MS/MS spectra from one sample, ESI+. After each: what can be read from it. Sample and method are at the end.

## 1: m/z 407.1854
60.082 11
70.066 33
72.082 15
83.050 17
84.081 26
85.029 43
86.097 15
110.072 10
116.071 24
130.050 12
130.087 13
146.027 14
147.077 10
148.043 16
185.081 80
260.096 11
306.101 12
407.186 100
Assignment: Tentative formulas, best first: C17H31N2O7S+ (score 0.26, explains 96%). Low-mass fragments fit 147.077 C5H11N2O3+, 130.050 C5H8NO3+, 116.071 C5H10NO2+, 86.097 C5H12N+, 85.029 C4H5O2+, 84.081 C5H10N+, 83.050 C5H7O+, 72.082 C4H10N+, 70.066 C4H8N+, 60.082 C3H10N+. Commonly read as 86.097 (leucine or isoleucine immonium), 85.029 (the acylcarnitine marker), 84.081 (lysine or pipecolate immonium), though other structures fit. Retention 486 s.

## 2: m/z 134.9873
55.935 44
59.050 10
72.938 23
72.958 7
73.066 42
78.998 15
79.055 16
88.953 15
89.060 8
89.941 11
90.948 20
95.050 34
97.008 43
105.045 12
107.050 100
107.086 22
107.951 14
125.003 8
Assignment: Likely inorganic or metal-containing ion. (p = 0.80). Retention 481 s.

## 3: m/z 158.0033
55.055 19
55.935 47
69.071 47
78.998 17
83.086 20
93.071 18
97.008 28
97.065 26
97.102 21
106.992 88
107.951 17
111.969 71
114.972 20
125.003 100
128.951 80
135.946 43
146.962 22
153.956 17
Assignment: Unassigned. Retention 485 s.

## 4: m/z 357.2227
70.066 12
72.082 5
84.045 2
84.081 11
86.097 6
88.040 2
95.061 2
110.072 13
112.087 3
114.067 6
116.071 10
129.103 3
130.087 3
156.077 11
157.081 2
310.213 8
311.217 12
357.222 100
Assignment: Losses from the precursor: CH2O2 to 311.217. Low-mass fragments fit 156.077 C6H10N3O2+, 116.071 C5H10NO2+, 95.061 C5H7N2+, 88.040 C3H6NO2+, 86.097 C5H12N+, 84.081 C5H10N+, 84.045 C4H6NO+, 72.082 C4H10N+, 70.066 C4H8N+. Commonly read as 84.081 (lysine or pipecolate immonium), 84.045 (glutamate or glutamine fragment), 70.066 (proline immonium), though other structures fit. Retention 486 s.

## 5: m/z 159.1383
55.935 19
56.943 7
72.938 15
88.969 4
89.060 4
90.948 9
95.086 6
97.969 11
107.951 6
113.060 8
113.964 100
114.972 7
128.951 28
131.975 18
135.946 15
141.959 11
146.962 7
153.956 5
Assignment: Ion C9H19O2+, likely [M+H]+ of C9H18O2; structure open. Much of the strong signal is not assigned to this ion. Retention 486 s.

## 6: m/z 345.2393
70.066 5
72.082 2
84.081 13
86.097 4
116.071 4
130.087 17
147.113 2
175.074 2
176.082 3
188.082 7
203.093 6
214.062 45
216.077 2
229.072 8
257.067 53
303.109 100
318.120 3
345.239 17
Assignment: Tentative composition C17H33N2O5+. A better scan would help confirm this. Much of the strong signal is not assigned to this ion. Retention 487 s.

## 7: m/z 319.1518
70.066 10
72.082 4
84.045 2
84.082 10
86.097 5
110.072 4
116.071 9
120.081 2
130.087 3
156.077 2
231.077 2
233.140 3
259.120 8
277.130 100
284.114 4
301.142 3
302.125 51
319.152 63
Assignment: Tentative composition C14H19N6O3+. A better scan would help confirm this. (p = 0.75). Retention 488 s.
Peaks: 70.066 C4H8N+ | 84.082 C5H10N+ | 86.097 C5H12N+ | 116.071 C5H10NO2+ | 259.120 C13H15N4O2+ | 277.130 C13H17N4O3+ | 302.125 C14H16N5O3+ | 319.152 C14H19N6O3+ precursor

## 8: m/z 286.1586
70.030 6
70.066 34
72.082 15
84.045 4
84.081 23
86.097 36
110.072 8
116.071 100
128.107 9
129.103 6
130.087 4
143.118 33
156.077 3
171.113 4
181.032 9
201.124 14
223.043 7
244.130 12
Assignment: Tentative formulas, best first: C13H24N3O2S+ (score 0.09, explains 79%). Low-mass fragments fit 116.071 C5H10NO2+, 86.097 C5H12N+, 84.081 C5H10N+, 72.082 C4H10N+, 70.066 C4H8N+, 70.030 C3H4NO+. Commonly read as 86.097 (leucine or isoleucine immonium), 84.081 (lysine or pipecolate immonium), 70.066 (proline immonium), though other structures fit. Retention 489 s.

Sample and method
Organism: Mus musculus
MS platform: Q-Exactive
Study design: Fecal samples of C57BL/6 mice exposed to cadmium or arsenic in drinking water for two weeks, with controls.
Method: nanoLC Q-Exactive positive DDA
Material: feces
Medium: drinking water
Strain: C57BL/6
Time: 2 weeks exposure
Title: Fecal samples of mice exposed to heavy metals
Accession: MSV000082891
